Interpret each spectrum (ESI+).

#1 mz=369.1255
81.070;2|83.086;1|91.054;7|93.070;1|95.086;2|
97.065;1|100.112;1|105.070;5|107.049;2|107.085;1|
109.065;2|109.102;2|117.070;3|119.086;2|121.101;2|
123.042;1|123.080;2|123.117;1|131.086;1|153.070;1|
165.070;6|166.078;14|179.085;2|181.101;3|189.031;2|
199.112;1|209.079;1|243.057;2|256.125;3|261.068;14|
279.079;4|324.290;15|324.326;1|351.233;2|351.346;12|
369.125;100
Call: C21H22O4P+; most likely C21H21O4P as [M+H]+. No structure assigned. Class: Organic phosphoric acids and derivatives. Confidence 1.00. Eluted at 330 s.
Annotated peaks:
  81.070 C6H9+
  83.086 C6H11+
  91.054 C7H7+
  93.070 C7H9+
  95.086 C7H11+
  97.065 C6H9O+
  105.070 C8H9+
  107.049 C7H7O+
  107.085 C8H11+
  109.065 C7H9O+
  109.102 C8H13+
  117.070 C9H9+
  119.086 C9H11+
  121.101 C9H13+
  123.117 C9H15+
  131.086 C10H11+
  153.070 C12H9+
  165.070 C13H9+
  166.078 C13H10+•
  179.085 C14H11+ (loss of C7H11O4P)
  181.101 C14H13+ (loss of C7H9O4P)
  189.031 C7H10O4P+ (loss of C14H12)
  199.112 C14H15O+ (loss of C7H7O3P)
  256.125 C20H16+•
  261.068 C14H14O3P+ (loss of C7H8O)
  369.125 precursor

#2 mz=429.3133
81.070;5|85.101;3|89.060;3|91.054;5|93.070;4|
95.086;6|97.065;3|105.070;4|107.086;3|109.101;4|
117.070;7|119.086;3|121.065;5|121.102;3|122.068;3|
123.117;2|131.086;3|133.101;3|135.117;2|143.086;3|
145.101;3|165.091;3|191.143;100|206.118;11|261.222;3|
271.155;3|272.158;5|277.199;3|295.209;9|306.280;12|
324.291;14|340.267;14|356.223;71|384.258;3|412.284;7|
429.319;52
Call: Small ions: 117.070 C9H9+, 95.086 C7H11+, 91.054 C7H7+, 81.070 C6H9+. Formula candidates: C26H41N2O3+ 0.43. Eluted at 332 s.

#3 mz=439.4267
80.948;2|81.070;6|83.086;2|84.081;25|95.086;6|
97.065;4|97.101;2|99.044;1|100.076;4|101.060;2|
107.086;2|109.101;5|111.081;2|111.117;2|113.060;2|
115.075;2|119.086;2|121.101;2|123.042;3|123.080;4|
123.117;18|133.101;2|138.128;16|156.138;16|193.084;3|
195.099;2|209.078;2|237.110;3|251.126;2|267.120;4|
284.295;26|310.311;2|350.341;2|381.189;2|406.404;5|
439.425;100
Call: Small ions: 138.128 C9H16N+, 133.101 C10H13+, 123.117 C9H15+, 121.101 C9H13+, 119.086 C9H11+, 111.117 C8H15+, 109.101 C8H13+, 107.086 C8H11+, 97.101 C7H13+, 95.086 C7H11+, 84.081 C5H10N+, 83.086 C6H11+, 81.070 C6H9+. Often a marker: 84.081 (lysine or pipecolate immonium); isomers are possible. Formula candidates: C27H55N2O2+ 0.28. Eluted at 354 s.

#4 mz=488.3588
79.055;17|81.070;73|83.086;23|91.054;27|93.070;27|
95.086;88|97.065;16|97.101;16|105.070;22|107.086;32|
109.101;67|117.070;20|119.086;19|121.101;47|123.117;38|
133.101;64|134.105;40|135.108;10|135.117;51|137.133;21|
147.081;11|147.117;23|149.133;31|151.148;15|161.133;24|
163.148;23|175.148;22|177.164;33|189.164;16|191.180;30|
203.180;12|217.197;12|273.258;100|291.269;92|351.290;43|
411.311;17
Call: Small ions: 163.148 C12H19+, 161.133 C12H17+, 151.148 C11H19+, 149.133 C11H17+, 147.117 C11H15+, 137.133 C10H17+, 135.117 C10H15+, 133.101 C10H13+, 123.117 C9H15+, 121.101 C9H13+, 119.086 C9H11+, 117.070 C9H9+, 109.101 C8H13+, 107.086 C8H11+, 105.070 C8H9+, 97.101 C7H13+, 95.086 C7H11+, 93.070 C7H9+, 91.054 C7H7+, 83.086 C6H11+, 81.070 C6H9+, 79.055 C6H7+. Often a marker: 91.054 (benzyl or tropylium); isomers are possible. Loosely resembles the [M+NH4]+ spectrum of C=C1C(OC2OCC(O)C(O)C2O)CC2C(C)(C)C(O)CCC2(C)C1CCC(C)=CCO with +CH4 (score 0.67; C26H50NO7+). Eluted at 332 s.

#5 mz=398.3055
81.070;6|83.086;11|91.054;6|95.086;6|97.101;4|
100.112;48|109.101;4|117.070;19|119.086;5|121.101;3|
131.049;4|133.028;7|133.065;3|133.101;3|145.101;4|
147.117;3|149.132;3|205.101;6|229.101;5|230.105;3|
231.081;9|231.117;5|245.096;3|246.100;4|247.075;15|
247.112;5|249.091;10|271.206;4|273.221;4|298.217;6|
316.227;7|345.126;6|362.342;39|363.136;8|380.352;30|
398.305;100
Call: Ion formula probably C26H40NO2+. Confidence 0.72. Eluted at 313 s.
Annotated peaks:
  81.070 C6H9+
  83.086 C6H11+
  91.054 C7H7+
  95.086 C7H11+
  97.101 C7H13+
  100.112 C6H14N+
  109.101 C8H13+
  117.070 C9H9+
  119.086 C9H11+
  121.101 C9H13+
  131.049 C9H7O+
  133.028 C8H5O2+
  133.065 C9H9O+
  133.101 C10H13+
  145.101 C11H13+
  147.117 C11H15+
  149.132 C11H17+
  205.101 C16H13+ (loss of C10H27NO2)
  271.206 C19H27O+ (loss of C7H13NO)
  273.221 C19H29O+ (loss of C7H11NO)
  298.217 C20H28NO+ (loss of C6H12O)
  316.227 C20H30NO2+ (loss of C6H10)
  398.305 precursor

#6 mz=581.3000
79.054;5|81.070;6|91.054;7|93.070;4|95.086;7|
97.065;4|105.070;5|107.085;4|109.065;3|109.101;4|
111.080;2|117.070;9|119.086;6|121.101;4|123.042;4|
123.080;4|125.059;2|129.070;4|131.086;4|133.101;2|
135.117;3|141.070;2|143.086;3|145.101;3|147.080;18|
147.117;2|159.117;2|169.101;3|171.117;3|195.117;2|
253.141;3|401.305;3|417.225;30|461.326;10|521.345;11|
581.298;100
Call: Small ions: 171.117 C13H15+, 169.101 C13H13+, 159.117 C12H15+, 147.117 C11H15+, 145.101 C11H13+, 143.086 C11H11+, 141.070 C11H9+, 135.117 C10H15+, 133.101 C10H13+, 131.086 C10H11+, 129.070 C10H9+, 121.101 C9H13+, 119.086 C9H11+, 117.070 C9H9+, 109.101 C8H13+, 107.085 C8H11+, 105.070 C8H9+, 95.086 C7H11+, 93.070 C7H9+, 91.054 C7H7+, 81.070 C6H9+, 79.054 C6H7+. Often a marker: 91.054 (benzyl or tropylium); isomers are possible. Eluted at 339 s.

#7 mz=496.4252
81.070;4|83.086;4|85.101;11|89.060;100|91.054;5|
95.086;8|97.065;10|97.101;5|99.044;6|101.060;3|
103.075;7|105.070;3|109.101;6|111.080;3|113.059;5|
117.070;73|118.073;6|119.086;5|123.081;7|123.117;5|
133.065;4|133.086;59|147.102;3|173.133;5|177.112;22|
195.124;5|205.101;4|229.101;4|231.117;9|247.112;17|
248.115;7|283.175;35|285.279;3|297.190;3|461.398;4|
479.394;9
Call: C26H58NO7+; most likely C26H54O7 as [M+NH4]+. No structure assigned. This scan alone may not settle the call. Confidence 0.84. Eluted at 345 s.
Candidates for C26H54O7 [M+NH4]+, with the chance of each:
  0.28 3,6,9,12,15,18-Hexaoxadotriacontan-1-ol, CCCCCCCCCCCCCCOCCOCCOCCOCCOCCOCCO
  0.05 CCCCCCCCCCCCC(C)OCCOCCOCCOCCOCCOCCO (in silico)
  0.67 other
Annotated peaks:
  81.070 C6H9+
  85.101 C6H13+
  91.054 C7H7+
  95.086 C7H11+
  97.065 C6H9O+
  97.101 C7H13+
  99.044 C5H7O2+
  103.075 C5H11O2+
  109.101 C8H13+
  113.059 C6H9O2+
  117.070 C9H9+
  119.086 C9H11+
  123.117 C9H15+
  173.133 C13H17+
  195.124 C8H19O5+
  283.175 C12H27O7+
  479.394 C26H55O7+ (loss of NH3)

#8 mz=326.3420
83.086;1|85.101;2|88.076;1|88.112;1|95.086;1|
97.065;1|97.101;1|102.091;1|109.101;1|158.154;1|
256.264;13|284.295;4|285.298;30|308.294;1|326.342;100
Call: The ion is C21H44NO+. Eluted at 360 s.

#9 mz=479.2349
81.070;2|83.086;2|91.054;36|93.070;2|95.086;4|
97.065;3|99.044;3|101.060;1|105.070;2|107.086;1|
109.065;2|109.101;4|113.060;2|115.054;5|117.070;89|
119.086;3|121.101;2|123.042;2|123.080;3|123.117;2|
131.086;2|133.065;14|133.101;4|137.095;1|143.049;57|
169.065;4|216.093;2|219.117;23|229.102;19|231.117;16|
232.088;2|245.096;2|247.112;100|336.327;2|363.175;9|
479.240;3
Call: Small ions: 117.070 C9H9+, 115.054 C9H7+, 91.054 C7H7+. Often a marker: 91.054 (benzyl or tropylium); isomers are possible. Formula candidates: C29H36O4P+ 0.09. Eluted at 351 s.

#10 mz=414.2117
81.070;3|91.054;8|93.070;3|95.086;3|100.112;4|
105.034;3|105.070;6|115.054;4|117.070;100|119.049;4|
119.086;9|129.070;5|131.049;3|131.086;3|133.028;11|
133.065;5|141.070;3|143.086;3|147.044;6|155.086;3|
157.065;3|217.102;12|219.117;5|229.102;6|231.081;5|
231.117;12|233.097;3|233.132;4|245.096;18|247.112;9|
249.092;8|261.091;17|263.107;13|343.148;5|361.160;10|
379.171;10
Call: Small ions: 119.086 C9H11+, 117.070 C9H9+, 105.070 C8H9+, 91.054 C7H7+. Eluted at 312 s.

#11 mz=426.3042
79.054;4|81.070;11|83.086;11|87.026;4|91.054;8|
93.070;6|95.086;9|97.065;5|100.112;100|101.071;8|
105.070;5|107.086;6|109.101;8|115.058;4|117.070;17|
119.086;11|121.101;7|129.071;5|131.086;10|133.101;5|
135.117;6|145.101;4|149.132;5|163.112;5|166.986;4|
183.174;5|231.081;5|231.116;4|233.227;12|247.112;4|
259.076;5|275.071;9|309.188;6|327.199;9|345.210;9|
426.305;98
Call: Formula candidates: C24H44NO3S+ 0.83. If right, neutral C24H43NO3S, [M+H]+. If C24H44NO3S+: main product ions: 327.199 C18H31O3S+, 309.188 C18H29O2S+, 233.227 C17H29+, 183.174 C12H23O+, 163.112 C11H15O+, 149.132 C11H17+, 145.101 C11H13+, 135.117 C10H15+, 133.101 C10H13+, 131.086 C10H11+, 129.071 C10H9+, 121.101 C9H13+, 119.086 C9H11+, 117.070 C9H9+, 109.101 C8H13+, 107.086 C8H11+, 105.070 C8H9+, 100.112 C6H14N+, 97.065 C6H9O+, 95.086 C7H11+, 93.070 C7H9+, 91.054 C7H7+, 83.086 C6H11+, 81.070 C6H9+. Eluted at 320 s.

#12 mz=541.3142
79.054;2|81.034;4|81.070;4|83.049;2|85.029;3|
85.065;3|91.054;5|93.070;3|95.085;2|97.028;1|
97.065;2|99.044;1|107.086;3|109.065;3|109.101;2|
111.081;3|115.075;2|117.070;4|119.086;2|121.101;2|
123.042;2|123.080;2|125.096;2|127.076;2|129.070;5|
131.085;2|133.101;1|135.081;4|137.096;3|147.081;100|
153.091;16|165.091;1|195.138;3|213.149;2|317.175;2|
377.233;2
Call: Ion formula probably C32H45O7+. Confidence 0.82. Eluted at 337 s.
Candidates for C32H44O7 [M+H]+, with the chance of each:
  0.11 Ciclesonide, CC(C)C(=O)OCC(=O)C12OC(C3CCCCC3)OC1CC1C3CCC4=CC(=O)C=CC4(C)C3C(O)CC12C
  0.89 other
Annotated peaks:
  81.034 C5H5O+
  91.054 C7H7+
  129.070 C10H9+
  135.081 C9H11O+
  147.081 C10H11O+
  153.091 C9H13O2+

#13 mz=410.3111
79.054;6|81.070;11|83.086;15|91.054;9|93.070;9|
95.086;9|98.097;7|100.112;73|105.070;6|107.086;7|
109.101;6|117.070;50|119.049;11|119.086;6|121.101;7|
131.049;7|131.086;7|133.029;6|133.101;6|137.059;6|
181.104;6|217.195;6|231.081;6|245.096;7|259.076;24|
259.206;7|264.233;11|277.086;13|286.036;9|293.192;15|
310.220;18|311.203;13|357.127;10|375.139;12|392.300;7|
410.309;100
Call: Small ions: 133.101 C10H13+, 131.086 C10H11+, 121.101 C9H13+, 119.086 C9H11+, 117.070 C9H9+, 109.101 C8H13+, 107.086 C8H11+, 105.070 C8H9+, 100.112 C6H14N+, 98.097 C6H12N+, 95.086 C7H11+, 93.070 C7H9+, 91.054 C7H7+, 83.086 C6H11+, 81.070 C6H9+, 79.054 C6H7+. Eluted at 316 s.

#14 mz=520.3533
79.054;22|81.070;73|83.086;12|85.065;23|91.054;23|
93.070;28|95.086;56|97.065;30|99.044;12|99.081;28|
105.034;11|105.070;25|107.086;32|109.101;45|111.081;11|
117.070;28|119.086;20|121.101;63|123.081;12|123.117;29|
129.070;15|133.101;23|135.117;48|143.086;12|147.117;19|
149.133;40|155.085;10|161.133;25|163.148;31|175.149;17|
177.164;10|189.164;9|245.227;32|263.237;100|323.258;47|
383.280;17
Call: Small ions: 163.148 C12H19+, 161.133 C12H17+, 149.133 C11H17+, 147.117 C11H15+, 143.086 C11H11+, 135.117 C10H15+, 133.101 C10H13+, 129.070 C10H9+, 123.117 C9H15+, 121.101 C9H13+, 119.086 C9H11+, 117.070 C9H9+, 109.101 C8H13+, 107.086 C8H11+, 105.070 C8H9+, 95.086 C7H11+, 93.070 C7H9+, 91.054 C7H7+, 83.086 C6H11+, 81.070 C6H9+, 79.054 C6H7+. Often a marker: 91.054 (benzyl or tropylium); isomers are possible. Formula candidates: C30H51NO4P+ 0.08. Eluted at 307 s.

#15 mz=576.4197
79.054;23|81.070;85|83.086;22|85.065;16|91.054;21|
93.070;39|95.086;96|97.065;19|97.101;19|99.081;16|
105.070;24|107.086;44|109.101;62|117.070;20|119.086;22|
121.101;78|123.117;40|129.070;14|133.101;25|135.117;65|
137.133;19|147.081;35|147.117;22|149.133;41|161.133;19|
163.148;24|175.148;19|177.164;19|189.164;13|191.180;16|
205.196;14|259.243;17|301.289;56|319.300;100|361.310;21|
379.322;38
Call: Small ions: 163.148 C12H19+, 161.133 C12H17+, 149.133 C11H17+, 147.117 C11H15+, 137.133 C10H17+, 135.117 C10H15+, 133.101 C10H13+, 129.070 C10H9+, 123.117 C9H15+, 121.101 C9H13+, 119.086 C9H11+, 117.070 C9H9+, 109.101 C8H13+, 107.086 C8H11+, 105.070 C8H9+, 97.101 C7H13+, 95.086 C7H11+, 93.070 C7H9+, 91.054 C7H7+, 83.086 C6H11+, 81.070 C6H9+, 79.054 C6H7+. Often a marker: 91.054 (benzyl or tropylium); isomers are possible. Formula candidates: C41H54NO+ 0.30. Eluted at 331 s.

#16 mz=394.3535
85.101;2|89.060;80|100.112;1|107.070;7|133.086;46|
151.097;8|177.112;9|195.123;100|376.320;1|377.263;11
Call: [M+NH4]+ of C21H44O5; a weak lead is 2-[2-[2-(2-tridecoxyethoxy)ethoxy]ethoxy]ethanol, CCCCCCCCCCCCCOCCOCCOCCOCCO or something close to it. Class: Organooxygen compounds. Confidence 0.63. Eluted at 336 s.
Candidates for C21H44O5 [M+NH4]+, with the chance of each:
  0.63 2-[2-[2-(2-tridecoxyethoxy)ethoxy]ethoxy]ethanol, CCCCCCCCCCCCCOCCOCCOCCOCCO
  0.37 other
Annotated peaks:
  107.070 C4H11O3+
  151.097 C6H15O4+
  195.123 C8H19O5+ (loss of C13H29N)

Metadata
Sample origin: Marinobacter
MS platform: Q Exactive
Preparation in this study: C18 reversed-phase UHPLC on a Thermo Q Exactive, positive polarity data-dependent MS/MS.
Treatment: iron 3 mM
Title: Bacterial inhibitory zone exp 20190118
Accession: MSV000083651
